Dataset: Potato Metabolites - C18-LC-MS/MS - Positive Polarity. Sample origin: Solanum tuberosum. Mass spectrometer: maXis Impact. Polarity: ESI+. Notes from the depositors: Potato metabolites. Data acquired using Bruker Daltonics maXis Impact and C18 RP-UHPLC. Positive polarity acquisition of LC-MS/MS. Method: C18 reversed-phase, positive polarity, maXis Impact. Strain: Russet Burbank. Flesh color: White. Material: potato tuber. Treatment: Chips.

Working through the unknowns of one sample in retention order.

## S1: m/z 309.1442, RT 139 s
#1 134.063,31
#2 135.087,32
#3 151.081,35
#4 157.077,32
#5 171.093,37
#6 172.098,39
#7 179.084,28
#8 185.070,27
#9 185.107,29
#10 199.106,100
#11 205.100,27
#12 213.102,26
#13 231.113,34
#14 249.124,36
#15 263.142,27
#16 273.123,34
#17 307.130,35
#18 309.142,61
C15H21N2O5+; most likely C15H20N2O5 as [M+H]+. No structure assigned.

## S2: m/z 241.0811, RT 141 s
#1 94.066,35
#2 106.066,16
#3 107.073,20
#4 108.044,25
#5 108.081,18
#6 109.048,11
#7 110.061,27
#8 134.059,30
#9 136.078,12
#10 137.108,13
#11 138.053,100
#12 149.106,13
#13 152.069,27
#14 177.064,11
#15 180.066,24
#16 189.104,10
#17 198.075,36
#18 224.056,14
Best ion formula, uncertain: C10H13N2O5+.
Peak assignments: 224.056 C10H10NO5+ | 198.075 C9H12NO4+ | 180.066 C9H10NO3+ | 134.059 C8H8NO+ | 110.061 C6H8NO+ | 108.081 C7H10N+ | 108.044 C6H6NO+ | 107.073 C7H9N+• | 106.066 C7H8N+ | 94.066 C6H8N+

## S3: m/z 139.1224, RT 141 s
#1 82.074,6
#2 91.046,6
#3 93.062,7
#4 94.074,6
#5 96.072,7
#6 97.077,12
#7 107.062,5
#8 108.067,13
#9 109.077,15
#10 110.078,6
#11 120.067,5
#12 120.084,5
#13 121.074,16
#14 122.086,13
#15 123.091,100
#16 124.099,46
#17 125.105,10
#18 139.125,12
Best ion formula, uncertain: C8H15N2+. The call may need more than this one scan.
Peak assignments: 123.091 C7H11N2+ | 109.077 C6H9N2+

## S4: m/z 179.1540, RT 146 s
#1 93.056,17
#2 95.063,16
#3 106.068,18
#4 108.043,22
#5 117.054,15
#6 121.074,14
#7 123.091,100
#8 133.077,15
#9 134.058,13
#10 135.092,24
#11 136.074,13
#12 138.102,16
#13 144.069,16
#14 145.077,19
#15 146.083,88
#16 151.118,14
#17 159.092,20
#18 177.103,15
C11H19N2+; most likely C11H18N2 as [M+H]+. No structure assigned. Some main peaks are unassigned, so the spectrum may be mixed.

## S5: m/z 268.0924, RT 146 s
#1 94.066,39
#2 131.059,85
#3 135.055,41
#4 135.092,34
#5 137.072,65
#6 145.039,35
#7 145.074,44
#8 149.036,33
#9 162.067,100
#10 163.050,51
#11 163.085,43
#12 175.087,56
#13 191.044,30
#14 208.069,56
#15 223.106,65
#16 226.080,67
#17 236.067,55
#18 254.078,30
Best ion formula, uncertain: C11H14N3O5+.
Peak assignments: 254.078 C10H12N3O5+ | 236.067 C10H10N3O4+ | 226.080 C9H12N3O4+ | 191.044 C9H7N2O3+ | 175.087 C10H11N2O+ | 163.085 C9H11N2O+ | 163.050 C8H7N2O2+ | 145.039 C8H5N2O+ | 137.072 C7H9N2O+ | 135.055 C7H7N2O+ | 94.066 C6H8N+

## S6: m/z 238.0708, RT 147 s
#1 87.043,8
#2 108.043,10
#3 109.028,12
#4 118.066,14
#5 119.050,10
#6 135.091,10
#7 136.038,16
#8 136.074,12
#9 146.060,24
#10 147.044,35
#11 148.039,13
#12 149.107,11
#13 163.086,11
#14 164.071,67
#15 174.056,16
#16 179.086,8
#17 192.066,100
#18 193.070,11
C11H12NO5+; most likely C11H11NO5 as [M+H]+. No structure assigned.
Peak assignments: 192.066 C10H10NO3+ | 164.071 C9H10NO2+ | 148.039 C8H6NO2+ | 147.044 C9H7O2+ | 146.060 C9H8NO+ | 119.050 C8H7O+ | 109.028 C6H5O2+ | 87.043 C4H7O2+

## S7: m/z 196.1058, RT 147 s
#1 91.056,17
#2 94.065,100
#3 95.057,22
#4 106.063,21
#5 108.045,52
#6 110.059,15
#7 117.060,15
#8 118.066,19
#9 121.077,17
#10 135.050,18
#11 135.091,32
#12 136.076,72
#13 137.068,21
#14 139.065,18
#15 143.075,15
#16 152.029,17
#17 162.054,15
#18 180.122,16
No confident formula. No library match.

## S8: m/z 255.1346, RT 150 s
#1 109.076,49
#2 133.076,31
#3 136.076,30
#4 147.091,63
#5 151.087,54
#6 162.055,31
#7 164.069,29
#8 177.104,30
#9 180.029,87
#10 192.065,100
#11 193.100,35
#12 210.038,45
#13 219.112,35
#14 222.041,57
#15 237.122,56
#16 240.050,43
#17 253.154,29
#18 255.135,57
Best ion formula, uncertain: C12H19N2O4+.
Peak assignments: 255.135 precursor | 237.122 C12H17N2O3+ | 219.112 C12H15N2O2+ | 192.065 C10H10NO3+ | 164.069 C9H10NO2+ | 162.055 C9H8NO2+ | 151.087 C8H11N2O+ | 136.076 C8H10NO+ | 133.076 C8H9N2+ | 109.076 C6H9N2+
